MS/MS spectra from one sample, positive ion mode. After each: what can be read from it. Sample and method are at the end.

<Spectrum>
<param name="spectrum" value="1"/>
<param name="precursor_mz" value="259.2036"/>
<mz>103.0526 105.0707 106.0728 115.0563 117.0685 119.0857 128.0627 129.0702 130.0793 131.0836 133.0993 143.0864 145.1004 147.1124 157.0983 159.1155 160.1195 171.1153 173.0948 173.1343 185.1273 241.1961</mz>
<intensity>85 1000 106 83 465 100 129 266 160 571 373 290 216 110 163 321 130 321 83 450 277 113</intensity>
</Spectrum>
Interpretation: Ion formula probably C18H27O+. A better scan would help confirm this. (p = 0.85). Retention 391 s.
Annotated peaks: 241.1961 C18H25+ loss of H2O; 173.0948 C12H13O+ loss of C6H14; 171.1153 C13H15+ loss of C5H12O; 159.1155 C12H15+; 145.1004 C11H13+; 143.0864 C11H11+; 133.0993 C10H13+; 131.0836 C10H11+; 129.0702 C10H9+; 119.0857 C9H11+; 117.0685 C9H9+; 105.0707 C8H9+; 103.0526 C8H7+

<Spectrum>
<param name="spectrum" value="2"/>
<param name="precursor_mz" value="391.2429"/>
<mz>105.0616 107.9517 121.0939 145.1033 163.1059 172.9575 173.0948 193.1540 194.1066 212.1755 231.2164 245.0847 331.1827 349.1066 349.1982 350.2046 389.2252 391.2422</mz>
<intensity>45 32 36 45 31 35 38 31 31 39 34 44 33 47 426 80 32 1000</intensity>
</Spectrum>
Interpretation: Ranked ion formulas (unconfirmed): C18H35N2O7+ (score 0.10, explains 63%). Precursor loses C3H6 to 349.1982. Fragments with one fitting formula: 163.1059 C6H15N2O3+. Retention 418 s.

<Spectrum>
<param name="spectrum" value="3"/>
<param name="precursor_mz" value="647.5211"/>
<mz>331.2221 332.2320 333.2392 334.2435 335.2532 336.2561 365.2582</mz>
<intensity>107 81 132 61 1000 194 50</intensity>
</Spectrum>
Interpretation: Ion formula probably C38H72NaO6+. A better scan would help confirm this. (p = 0.89). Retention 428 s.
Annotated peaks: 335.2532 C19H36NaO3+

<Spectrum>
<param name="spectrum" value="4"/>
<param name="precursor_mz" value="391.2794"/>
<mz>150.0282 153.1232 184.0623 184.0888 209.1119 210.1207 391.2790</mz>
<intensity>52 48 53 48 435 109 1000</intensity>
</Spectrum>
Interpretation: Ranked ion formulas (unconfirmed): C19H39N2O6+ (score 0.16, explains 88%). Retention 447 s.

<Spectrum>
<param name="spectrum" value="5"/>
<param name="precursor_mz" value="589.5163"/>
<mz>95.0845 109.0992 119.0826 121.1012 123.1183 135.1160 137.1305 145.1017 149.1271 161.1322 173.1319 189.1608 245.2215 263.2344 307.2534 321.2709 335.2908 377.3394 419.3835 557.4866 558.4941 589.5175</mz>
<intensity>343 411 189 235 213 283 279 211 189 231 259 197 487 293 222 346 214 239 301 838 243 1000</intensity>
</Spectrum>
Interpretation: Ion C38H69O4+, likely [M+H-H2O]+ of C38H70O5; structure open. (p = 0.76). Retention 485 s.
Structure candidates for C38H68O4 [M+H]+, most likely first: 5% 9-[(Z)-hexadec-9-enoyl]oxydocosa-13,16-dienoic acid, CCCCCC=CCC=CCCCC(CCCCCCCC(=O)O)OC(=O)CCCCCCCC=CCCCCCC; 4% CCCCCC=CCC=CCCCCC=CCCCCCCCC(=O)OC(CCCCCCCCCCCC)C(=O)O; 4% 9-[(Z)-tetradec-9-enoyl]oxytetracosa-13,16-dienoic acid, CCCCC=CCCCCCCCC(=O)OC(CCCC=CCC=CCCCCCCC)CCCCCCCC(=O)O; 87% not listed
Annotated peaks: 589.5175 C38H69O4+ (precursor); 557.4866 C37H65O3+ loss of CH4O; 419.3835 C28H51O2+; 377.3394 C25H45O2+; 335.2908 C22H39O2+; 263.2344 C18H31O+; 173.1319 C13H17+; 161.1322 C12H17+; 145.1017 C11H13+; 137.1305 C10H17+; 135.1160 C10H15+; 123.1183 C9H15+; 121.1012 C9H13+; 109.0992 C8H13+; 95.0845 C7H11+

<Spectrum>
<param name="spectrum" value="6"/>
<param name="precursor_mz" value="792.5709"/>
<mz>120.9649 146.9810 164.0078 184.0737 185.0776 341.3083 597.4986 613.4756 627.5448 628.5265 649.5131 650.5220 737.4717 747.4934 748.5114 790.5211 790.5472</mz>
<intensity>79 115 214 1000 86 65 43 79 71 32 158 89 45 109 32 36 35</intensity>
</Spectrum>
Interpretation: Ion formula probably C42H83NO10P+. (p = 0.66). Retention 522 s.
Annotated peaks: 649.5131 C36H74O7P+; 627.5448 C38H76O4P+; 597.4986 C36H70O4P+

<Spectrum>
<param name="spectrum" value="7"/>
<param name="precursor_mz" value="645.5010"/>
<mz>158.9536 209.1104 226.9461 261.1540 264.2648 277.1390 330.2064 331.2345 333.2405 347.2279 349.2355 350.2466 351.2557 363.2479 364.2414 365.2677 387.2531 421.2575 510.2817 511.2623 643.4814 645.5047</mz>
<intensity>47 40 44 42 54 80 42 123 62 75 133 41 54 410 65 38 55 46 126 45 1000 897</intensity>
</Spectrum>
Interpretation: Ion formula probably C38H70NaO6+. A better scan would help confirm this. Retention 557 s.

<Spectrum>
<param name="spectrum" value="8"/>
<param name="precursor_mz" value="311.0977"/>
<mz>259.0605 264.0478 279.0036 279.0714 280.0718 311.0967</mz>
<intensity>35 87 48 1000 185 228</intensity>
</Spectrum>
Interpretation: Tentatively COC(=O)c1cccnc1Nc1cccc(C(F)(F)F)c1C (C15H13F3N2O2, [M+H]+). (p = 0.69). Retention 695 s.
Structure candidates for C15H13F3N2O2 [M+H]+, most likely first: 69% COC(=O)c1cccnc1Nc1cccc(C(F)(F)F)c1C; 31% not listed
Annotated peaks: 311.0967 C15H14F3N2O2+ (precursor); 279.0714 C14H10F3N2O+ loss of CH4O

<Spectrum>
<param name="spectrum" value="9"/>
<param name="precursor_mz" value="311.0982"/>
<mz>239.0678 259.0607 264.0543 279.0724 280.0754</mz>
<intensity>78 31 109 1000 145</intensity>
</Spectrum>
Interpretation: Tentatively COC(=O)c1cccnc1Nc1cccc(C(F)(F)F)c1C (C15H13F3N2O2, [M+H]+). (p = 0.69). Retention 728 s.
Structure candidates for C15H13F3N2O2 [M+H]+, most likely first: 69% COC(=O)c1cccnc1Nc1cccc(C(F)(F)F)c1C; 31% not listed
Annotated peaks: 279.0724 C14H10F3N2O+ loss of CH4O; 239.0678 C13H10F3O+ loss of C2H4N2O

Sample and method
Source given for the study: animalia
Mass spectrometer: maXis
Preparation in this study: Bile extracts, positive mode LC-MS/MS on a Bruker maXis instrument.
Run details: method: positive mode LC-MS/MS, maXis; material: bile
Data set: Bile Extracts from over 1600 animals Positive mode
